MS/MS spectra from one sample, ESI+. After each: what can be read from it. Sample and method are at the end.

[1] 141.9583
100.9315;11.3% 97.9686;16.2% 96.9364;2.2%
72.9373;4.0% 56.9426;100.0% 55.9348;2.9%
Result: Reads as inorganic or metal-containing ion. Confidence 0.80.

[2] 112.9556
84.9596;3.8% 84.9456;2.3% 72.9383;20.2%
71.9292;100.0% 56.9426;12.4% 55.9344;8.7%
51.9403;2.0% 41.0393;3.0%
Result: Reads as inorganic or metal-containing ion. Confidence 0.80.

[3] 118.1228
118.1222;12.8%(precursor) 100.1120;14.9%(C6H14N+ (loss of H2O)) 89.9383;3.2%
74.0970;14.3%(C4H12N+ (loss of C2H4O)) 73.9381;2.4% 72.9366;8.1%
72.0809;26.0%(C4H10N+ (loss of C2H6O)) 71.9289;2.7% 59.0730;100.0%
58.0652;75.1%(C3H8N+ (loss of C3H8O)) 55.9339;2.4% 45.0340;13.0%(C2H5O+ (loss of C4H11N))
44.0502;37.7%(C2H6N+ (loss of C4H10O))
Result: Likely N,N-Diethylethanolamine, CCN(CC)CCO (C6H15NO, [M+H]+). Class: Organonitrogen compounds. Confidence 0.80.
Possible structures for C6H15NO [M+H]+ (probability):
  N,N-Diethylethanolamine, CCN(CC)CCO (0.80)
  something else (0.20)

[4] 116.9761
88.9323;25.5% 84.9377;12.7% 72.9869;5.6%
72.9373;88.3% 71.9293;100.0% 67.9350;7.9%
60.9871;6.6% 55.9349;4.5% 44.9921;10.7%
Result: Reads as inorganic or metal-containing ion. Confidence 0.80.

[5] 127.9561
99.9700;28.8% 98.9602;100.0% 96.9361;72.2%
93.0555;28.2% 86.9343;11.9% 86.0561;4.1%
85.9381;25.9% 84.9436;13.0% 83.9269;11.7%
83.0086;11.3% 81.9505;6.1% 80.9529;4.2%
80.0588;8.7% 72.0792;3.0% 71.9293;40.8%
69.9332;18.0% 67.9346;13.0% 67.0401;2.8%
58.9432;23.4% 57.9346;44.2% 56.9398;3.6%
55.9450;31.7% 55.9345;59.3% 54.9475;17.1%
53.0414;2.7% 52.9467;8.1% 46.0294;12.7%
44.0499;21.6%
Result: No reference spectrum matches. No confident formula. Mass differences fit C2H4O2 to 67.9346.

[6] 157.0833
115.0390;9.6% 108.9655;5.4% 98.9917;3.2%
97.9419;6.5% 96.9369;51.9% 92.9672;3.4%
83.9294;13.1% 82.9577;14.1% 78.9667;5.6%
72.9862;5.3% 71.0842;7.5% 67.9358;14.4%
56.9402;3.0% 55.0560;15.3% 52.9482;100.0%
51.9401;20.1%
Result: Reads as inorganic or metal-containing ion. Confidence 0.80.

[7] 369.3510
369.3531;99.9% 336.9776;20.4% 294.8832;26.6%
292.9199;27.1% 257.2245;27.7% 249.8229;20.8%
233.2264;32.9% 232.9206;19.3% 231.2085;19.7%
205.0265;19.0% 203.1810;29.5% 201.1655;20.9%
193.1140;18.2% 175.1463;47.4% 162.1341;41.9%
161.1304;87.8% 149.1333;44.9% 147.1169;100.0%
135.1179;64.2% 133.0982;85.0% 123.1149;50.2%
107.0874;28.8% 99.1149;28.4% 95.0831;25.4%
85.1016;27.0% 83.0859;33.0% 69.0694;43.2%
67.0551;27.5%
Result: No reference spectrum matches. No confident formula. Fragments with one fitting formula: 147.1169 C11H15+, 85.1016 C6H13+, 83.0859 C6H11+, 69.0694 C5H9+.

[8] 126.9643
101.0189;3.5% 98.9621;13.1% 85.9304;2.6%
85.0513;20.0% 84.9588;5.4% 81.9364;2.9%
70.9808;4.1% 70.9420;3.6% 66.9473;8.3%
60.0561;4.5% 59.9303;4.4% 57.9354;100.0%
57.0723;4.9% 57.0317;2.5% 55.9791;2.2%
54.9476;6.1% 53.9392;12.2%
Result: Reads as inorganic or metal-containing ion. Confidence 0.80.

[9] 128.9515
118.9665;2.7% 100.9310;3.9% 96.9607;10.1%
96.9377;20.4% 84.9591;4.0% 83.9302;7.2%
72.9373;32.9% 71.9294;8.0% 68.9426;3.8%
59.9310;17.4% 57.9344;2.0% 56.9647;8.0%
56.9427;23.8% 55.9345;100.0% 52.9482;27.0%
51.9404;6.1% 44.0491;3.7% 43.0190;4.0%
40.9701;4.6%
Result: Reads as inorganic or metal-containing ion. Confidence 0.80.

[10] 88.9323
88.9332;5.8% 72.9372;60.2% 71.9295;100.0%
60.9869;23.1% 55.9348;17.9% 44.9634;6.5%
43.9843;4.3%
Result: Reads as inorganic or metal-containing ion. Confidence 0.80.

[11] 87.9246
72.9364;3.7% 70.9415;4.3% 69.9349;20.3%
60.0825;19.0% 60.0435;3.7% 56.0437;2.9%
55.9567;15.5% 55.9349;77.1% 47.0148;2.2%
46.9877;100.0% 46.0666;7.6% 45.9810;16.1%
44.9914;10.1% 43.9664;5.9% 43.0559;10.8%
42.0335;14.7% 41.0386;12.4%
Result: Reads as inorganic or metal-containing ion. Confidence 0.80.

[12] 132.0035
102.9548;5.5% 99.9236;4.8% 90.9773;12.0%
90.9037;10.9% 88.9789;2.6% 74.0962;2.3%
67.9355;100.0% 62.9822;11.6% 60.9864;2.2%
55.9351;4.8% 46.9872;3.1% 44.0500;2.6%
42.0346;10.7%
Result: Reads as inorganic or metal-containing ion. Confidence 0.80.

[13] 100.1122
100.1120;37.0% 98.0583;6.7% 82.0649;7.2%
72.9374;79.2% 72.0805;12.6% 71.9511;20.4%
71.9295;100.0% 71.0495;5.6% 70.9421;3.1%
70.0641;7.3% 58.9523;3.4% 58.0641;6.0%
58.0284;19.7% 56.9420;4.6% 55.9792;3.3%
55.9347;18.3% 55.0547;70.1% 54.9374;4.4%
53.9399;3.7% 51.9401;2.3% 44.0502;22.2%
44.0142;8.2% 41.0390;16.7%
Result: C6H14N+; most likely C6H13N as [M+H]+. No structure assigned. Much of the strong signal is not assigned to this ion.

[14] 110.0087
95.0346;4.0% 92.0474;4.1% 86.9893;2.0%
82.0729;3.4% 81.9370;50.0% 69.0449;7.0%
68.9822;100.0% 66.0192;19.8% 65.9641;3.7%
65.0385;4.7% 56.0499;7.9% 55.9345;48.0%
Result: Reads as inorganic or metal-containing ion. Confidence 0.80.

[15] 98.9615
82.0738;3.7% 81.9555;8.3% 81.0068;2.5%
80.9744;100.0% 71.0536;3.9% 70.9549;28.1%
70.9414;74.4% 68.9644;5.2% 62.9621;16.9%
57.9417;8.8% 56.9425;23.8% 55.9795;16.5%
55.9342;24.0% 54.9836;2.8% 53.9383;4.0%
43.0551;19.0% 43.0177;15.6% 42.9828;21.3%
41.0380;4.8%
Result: Reads as inorganic or metal-containing ion. Confidence 0.80.

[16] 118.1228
118.1233;16.9%(precursor) 100.1124;21.3%(C6H14N+ (loss of H2O)) 89.9395;3.3%
88.0132;2.7% 76.9324;2.4% 74.0964;7.7%(C4H12N+ (loss of C2H4O))
73.9387;2.3% 72.9380;12.4% 72.0814;39.3%(C4H10N+ (loss of C2H6O))
71.9293;4.8% 68.9354;3.0% 67.9354;2.2%
59.0734;100.0% 58.0656;92.8%(C3H8N+ (loss of C3H8O)) 45.0340;14.0%(C2H5O+ (loss of C4H11N))
44.0500;46.8%(C2H6N+ (loss of C4H10O))
Result: Likely N,N-Diethylethanolamine, CCN(CC)CCO (C6H15NO, [M+H]+). Class: Organonitrogen compounds. Confidence 0.80.
Possible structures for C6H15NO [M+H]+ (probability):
  N,N-Diethylethanolamine, CCN(CC)CCO (0.80)
  something else (0.20)

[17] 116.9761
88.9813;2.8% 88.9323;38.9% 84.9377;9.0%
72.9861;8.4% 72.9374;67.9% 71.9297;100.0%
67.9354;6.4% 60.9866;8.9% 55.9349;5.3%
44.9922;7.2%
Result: Reads as inorganic or metal-containing ion. Confidence 0.80.

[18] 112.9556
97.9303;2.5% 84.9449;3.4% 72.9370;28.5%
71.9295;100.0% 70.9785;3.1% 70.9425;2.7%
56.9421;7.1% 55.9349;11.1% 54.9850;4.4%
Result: Reads as inorganic or metal-containing ion. Confidence 0.80.

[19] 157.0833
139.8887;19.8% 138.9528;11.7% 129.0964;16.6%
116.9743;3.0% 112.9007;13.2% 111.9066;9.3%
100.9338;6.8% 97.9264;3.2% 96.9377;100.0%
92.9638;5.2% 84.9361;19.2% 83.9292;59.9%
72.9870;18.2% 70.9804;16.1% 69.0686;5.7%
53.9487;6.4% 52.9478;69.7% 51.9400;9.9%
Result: Reads as inorganic or metal-containing ion. Confidence 0.80.

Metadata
Species: Homo sapiens
Mass spectrometer: 6545 Q-TOF LC/MS
Study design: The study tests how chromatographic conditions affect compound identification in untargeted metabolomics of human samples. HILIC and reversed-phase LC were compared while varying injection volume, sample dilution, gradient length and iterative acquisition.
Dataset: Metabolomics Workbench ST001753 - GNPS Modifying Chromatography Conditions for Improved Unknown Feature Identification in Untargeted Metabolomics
Keywords: GNPS
